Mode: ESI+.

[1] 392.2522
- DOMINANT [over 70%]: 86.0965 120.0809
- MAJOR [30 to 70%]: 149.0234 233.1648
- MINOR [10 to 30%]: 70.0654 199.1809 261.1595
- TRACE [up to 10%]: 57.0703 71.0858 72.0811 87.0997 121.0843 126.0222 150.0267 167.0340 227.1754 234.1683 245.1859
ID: Tentatively Leu-Phe-Ile, CCC(C)C(NC(=O)C(Cc1ccccc1)NC(=O)C(N)CC(C)C)C(=O)O or a related isomer (C21H33N3O4, [M+H]+). Observed at 3.1 min.
Peaks:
- m/z 261.1595 C15H21N2O2+
- m/z 245.1859 C12H25N2O3+
- m/z 233.1648 C14H21N2O+
- m/z 227.1754 C12H23N2O2+
- m/z 199.1809 C11H23N2O+
- m/z 167.0340 C8H7O4+
- m/z 149.0234 C8H5O3+
- m/z 120.0809 C8H10N+
- m/z 86.0965 C5H12N+
- m/z 72.0811 C4H10N+
- m/z 71.0858 C5H11+
- m/z 70.0654 C4H8N+
- m/z 57.0703 C4H9+
Possible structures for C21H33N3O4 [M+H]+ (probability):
- Ile-Phe-Ile, CCC(C)C(N)C(=O)NC(Cc1ccccc1)C(=O)NC(C(=O)O)C(C)CC (9%)
- Leu-Phe-Ile, CCC(C)C(NC(=O)C(Cc1ccccc1)NC(=O)C(N)CC(C)C)C(=O)O (7%)
- Leu-Phe-Leu, CC(C)CC(N)C(=O)NC(Cc1ccccc1)C(=O)NC(CC(C)C)C(=O)O (5%)
- Ile-Phe-Leu, CCC(C)C(N)C(=O)NC(Cc1ccccc1)C(=O)NC(CC(C)C)C(=O)O (3%)
- none of these (76%)

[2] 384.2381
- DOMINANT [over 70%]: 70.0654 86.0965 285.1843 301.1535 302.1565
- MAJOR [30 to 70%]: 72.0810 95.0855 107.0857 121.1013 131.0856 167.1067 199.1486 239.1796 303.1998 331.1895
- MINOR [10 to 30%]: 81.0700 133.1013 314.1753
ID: Composition C20H34NO6+; not identified further. A better scan would help confirm this. Observed at 3.1 min.
Peaks:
- m/z 331.1895 C20H27O4+ (2 H2O + NH3 lost)
- m/z 314.1753 C19H24NO3+ (CH10O3 lost)
- m/z 301.1535 C14H23NO6+•
- m/z 285.1843 C19H25O2+ (CH9NO4 lost)
- m/z 239.1796 C18H23+
- m/z 199.1486 C15H19+
- m/z 167.1067 C10H15O2+
- m/z 133.1013 C10H13+
- m/z 131.0856 C10H11+
- m/z 121.1013 C9H13+
- m/z 107.0857 C8H11+
- m/z 95.0855 C7H11+
- m/z 81.0700 C6H9+

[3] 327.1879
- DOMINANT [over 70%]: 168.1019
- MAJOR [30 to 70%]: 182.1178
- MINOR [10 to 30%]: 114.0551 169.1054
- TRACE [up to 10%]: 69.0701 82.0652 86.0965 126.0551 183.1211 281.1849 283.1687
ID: Ion C16H27N2O5+, likely [M+H]+ of C16H26N2O5; structure open. Observed at 3.1 min.
Peaks:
- m/z 281.1849 C15H25N2O3+ (CH2O2 lost)
- m/z 182.1178 C10H16NO2+
- m/z 168.1019 C9H14NO2+
- m/z 126.0551 C6H8NO2+
- m/z 114.0551 C5H8NO2+
- m/z 86.0965 C5H12N+
- m/z 82.0652 C5H8N+
- m/z 69.0701 C5H9+

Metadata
Organism: Mus musculus
Instrument: Q-Exactive
Preparation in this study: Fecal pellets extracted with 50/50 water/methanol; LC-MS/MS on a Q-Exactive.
Run details: latitude and longitude as deposited: 32.84 N, 117.26 W; genotype: LDLR knockout; dose: 8 weeks; treatment: intermittent hypoxia (IHH); material: feces; extract: 50/50 water/methanol; time: collection 13; setting: In chamber; cage: 2; medium: high-fat diet
Dataset: Mouse Fecal Metabolites
Keywords: Mouse, Fecal, Feces
Accession: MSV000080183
